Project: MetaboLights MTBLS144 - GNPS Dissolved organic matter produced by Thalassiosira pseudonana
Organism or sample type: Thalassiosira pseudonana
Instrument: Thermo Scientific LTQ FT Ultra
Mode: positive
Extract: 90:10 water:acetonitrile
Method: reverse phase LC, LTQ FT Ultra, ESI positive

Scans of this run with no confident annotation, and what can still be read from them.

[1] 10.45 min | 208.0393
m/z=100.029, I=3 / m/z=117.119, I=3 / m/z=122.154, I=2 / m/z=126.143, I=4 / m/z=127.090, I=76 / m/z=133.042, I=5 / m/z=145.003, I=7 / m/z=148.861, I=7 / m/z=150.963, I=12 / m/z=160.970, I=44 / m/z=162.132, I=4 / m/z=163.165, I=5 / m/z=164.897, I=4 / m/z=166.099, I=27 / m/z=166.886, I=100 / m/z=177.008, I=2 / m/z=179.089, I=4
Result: Likely inorganic or metal-containing ion. This scan alone may not settle the call. Estimated probability 0.75.

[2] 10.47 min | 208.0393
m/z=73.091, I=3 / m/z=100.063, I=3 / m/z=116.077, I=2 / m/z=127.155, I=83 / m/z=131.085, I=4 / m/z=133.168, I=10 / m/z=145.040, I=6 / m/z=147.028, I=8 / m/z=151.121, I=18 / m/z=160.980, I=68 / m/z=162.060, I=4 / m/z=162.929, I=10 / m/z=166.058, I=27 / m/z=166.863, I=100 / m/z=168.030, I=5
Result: Likely inorganic or metal-containing ion. This scan alone may not settle the call. Estimated probability 0.77.

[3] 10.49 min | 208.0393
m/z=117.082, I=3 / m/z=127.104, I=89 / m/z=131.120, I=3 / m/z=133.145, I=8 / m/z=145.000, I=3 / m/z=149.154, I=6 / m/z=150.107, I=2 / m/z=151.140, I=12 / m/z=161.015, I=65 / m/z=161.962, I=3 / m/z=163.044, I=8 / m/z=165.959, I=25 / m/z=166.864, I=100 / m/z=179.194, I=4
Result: Likely inorganic or metal-containing ion. This scan alone may not settle the call. Estimated probability 0.75.

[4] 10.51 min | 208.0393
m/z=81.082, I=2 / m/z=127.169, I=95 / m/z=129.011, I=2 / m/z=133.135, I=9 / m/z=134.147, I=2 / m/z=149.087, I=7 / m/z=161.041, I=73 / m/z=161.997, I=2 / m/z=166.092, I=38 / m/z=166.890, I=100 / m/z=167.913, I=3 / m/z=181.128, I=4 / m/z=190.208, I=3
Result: Likely inorganic or metal-containing ion. This scan alone may not settle the call. Estimated probability 0.76.

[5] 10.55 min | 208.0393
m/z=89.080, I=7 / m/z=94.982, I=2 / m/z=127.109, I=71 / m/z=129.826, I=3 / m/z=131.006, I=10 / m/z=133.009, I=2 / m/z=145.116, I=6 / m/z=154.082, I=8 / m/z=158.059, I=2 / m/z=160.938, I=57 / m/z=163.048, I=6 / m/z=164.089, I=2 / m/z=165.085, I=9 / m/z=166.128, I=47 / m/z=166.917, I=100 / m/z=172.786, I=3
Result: Likely inorganic or metal-containing ion. This scan alone may not settle the call. Estimated probability 0.74.

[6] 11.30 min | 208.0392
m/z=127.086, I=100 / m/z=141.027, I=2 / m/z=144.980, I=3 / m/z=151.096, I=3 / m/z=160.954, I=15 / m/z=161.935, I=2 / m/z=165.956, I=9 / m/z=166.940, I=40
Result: Likely inorganic or metal-containing ion. This scan alone may not settle the call. Estimated probability 0.78.

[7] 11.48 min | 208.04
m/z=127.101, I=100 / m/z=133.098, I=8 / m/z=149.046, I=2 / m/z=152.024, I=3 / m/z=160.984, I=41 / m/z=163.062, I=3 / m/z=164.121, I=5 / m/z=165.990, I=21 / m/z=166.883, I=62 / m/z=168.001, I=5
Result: Likely inorganic or metal-containing ion. This scan alone may not settle the call. Estimated probability 0.70.

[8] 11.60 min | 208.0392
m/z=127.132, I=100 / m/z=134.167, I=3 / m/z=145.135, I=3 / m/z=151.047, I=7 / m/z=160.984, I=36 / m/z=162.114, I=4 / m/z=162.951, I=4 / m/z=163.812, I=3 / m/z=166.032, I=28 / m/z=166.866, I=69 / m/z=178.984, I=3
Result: Likely inorganic or metal-containing ion. This scan alone may not settle the call. Estimated probability 0.78.

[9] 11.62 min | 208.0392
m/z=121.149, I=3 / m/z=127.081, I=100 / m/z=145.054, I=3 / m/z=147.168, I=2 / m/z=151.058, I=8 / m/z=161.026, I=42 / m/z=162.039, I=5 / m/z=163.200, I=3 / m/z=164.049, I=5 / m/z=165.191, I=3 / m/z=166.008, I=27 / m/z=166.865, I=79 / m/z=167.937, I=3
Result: Likely inorganic or metal-containing ion. This scan alone may not settle the call. Estimated probability 0.78.

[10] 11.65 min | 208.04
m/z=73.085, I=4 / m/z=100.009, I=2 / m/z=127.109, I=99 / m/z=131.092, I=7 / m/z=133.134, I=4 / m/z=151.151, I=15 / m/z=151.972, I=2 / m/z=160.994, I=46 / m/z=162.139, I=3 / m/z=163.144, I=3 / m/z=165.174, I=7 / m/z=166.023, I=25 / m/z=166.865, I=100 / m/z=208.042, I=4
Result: Likely inorganic or metal-containing ion. This scan alone may not settle the call. Estimated probability 0.56.

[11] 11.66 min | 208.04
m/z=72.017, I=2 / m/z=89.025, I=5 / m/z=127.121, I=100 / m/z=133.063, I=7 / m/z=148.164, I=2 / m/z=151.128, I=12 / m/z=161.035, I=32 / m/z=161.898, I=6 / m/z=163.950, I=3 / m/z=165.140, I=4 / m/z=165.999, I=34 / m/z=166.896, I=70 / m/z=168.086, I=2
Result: Likely inorganic or metal-containing ion. This scan alone may not settle the call. Estimated probability 0.74.

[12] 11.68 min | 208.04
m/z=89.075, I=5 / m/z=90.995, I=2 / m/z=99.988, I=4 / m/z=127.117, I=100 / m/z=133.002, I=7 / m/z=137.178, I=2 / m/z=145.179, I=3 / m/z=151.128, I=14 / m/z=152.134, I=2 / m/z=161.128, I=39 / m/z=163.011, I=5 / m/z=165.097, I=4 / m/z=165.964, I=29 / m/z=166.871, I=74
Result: Likely inorganic or metal-containing ion. This scan alone may not settle the call. Estimated probability 0.70.

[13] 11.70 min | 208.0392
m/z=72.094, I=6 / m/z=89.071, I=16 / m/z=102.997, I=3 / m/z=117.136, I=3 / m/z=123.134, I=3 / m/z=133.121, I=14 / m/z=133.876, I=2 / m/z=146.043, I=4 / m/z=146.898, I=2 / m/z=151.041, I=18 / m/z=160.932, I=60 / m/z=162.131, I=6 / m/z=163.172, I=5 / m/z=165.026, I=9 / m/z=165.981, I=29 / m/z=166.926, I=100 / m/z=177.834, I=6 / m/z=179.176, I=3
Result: Likely inorganic or metal-containing ion. This scan alone may not settle the call. Estimated probability 0.75.

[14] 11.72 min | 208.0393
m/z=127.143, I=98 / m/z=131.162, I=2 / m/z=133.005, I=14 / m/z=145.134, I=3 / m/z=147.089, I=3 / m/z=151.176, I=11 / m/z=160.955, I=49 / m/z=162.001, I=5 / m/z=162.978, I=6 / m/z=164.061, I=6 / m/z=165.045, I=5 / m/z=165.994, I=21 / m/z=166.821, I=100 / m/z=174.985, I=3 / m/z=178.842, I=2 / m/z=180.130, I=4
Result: Likely inorganic or metal-containing ion. This scan alone may not settle the call. Estimated probability 0.77.

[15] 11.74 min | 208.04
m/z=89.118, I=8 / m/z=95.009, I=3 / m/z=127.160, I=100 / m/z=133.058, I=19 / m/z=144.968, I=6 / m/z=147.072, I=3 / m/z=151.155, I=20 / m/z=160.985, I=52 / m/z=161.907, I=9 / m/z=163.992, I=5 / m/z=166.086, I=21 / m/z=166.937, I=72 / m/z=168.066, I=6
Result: Likely inorganic or metal-containing ion. This scan alone may not settle the call. Estimated probability 0.71.

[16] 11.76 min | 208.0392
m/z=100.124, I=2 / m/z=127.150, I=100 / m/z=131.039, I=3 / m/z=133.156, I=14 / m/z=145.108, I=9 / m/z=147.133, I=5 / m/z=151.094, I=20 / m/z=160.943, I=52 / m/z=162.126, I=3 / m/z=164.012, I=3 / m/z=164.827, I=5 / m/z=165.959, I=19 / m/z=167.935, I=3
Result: Likely inorganic or metal-containing ion. This scan alone may not settle the call. Estimated probability 0.74.

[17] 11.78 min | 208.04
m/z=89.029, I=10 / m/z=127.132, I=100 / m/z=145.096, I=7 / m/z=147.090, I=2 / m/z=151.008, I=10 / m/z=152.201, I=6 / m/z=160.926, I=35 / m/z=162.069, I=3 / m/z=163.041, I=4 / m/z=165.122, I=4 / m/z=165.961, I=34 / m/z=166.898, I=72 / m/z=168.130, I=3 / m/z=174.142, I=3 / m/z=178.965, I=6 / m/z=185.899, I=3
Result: Likely inorganic or metal-containing ion. This scan alone may not settle the call. Estimated probability 0.69.

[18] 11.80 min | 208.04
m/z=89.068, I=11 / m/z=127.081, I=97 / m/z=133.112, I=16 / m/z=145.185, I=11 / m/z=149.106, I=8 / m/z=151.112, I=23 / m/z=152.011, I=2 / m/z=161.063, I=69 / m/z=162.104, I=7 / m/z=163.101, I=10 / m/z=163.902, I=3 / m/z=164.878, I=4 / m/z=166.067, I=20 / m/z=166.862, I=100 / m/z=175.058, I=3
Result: Likely inorganic or metal-containing ion. This scan alone may not settle the call. Estimated probability 0.74.

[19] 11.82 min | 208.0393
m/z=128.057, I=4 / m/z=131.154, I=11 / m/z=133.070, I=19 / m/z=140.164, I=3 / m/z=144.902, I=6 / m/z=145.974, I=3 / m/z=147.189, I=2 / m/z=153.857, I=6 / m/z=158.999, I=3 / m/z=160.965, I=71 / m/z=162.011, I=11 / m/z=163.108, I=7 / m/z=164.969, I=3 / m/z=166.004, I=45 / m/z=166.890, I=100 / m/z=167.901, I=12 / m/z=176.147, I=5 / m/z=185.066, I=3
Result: Likely inorganic or metal-containing ion. This scan alone may not settle the call. Estimated probability 0.78.

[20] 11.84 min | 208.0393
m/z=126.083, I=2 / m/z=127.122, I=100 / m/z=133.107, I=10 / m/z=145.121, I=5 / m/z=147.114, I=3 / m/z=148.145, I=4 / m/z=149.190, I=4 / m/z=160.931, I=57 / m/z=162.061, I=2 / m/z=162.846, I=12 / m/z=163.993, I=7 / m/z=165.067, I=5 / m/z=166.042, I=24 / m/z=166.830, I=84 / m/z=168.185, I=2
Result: Likely inorganic or metal-containing ion. This scan alone may not settle the call. Estimated probability 0.75.

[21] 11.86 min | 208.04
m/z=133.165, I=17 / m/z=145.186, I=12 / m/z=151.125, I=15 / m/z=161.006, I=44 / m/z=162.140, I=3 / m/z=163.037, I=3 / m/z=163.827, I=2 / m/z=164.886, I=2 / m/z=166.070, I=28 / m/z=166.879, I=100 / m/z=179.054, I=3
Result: Likely inorganic or metal-containing ion. This scan alone may not settle the call. Estimated probability 0.76.

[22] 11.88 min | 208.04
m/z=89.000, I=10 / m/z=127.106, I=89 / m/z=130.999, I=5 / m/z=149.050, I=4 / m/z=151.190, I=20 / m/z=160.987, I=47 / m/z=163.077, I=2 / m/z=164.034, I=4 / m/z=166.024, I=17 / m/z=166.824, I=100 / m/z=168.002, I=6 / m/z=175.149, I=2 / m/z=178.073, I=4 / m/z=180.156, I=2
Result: Likely inorganic or metal-containing ion. This scan alone may not settle the call. Estimated probability 0.77.

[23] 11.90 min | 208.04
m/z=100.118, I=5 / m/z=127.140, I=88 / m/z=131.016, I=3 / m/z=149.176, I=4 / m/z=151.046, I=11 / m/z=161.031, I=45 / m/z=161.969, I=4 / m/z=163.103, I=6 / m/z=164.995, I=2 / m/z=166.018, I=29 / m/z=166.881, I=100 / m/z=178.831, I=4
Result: Likely inorganic or metal-containing ion. This scan alone may not settle the call. Estimated probability 0.76.

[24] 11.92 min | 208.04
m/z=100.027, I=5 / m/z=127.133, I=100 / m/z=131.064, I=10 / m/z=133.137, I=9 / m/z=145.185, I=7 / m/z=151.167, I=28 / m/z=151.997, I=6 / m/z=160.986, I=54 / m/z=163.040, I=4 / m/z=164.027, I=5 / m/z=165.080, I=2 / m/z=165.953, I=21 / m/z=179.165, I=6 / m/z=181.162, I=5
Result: Likely inorganic or metal-containing ion. This scan alone may not settle the call. Estimated probability 0.76.

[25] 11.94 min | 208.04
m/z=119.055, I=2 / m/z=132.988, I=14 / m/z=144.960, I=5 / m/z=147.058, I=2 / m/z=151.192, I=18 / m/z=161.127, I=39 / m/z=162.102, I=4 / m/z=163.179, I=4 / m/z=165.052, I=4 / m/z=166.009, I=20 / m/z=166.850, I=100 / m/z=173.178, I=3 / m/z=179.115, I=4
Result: Likely inorganic or metal-containing ion. This scan alone may not settle the call. Estimated probability 0.75.
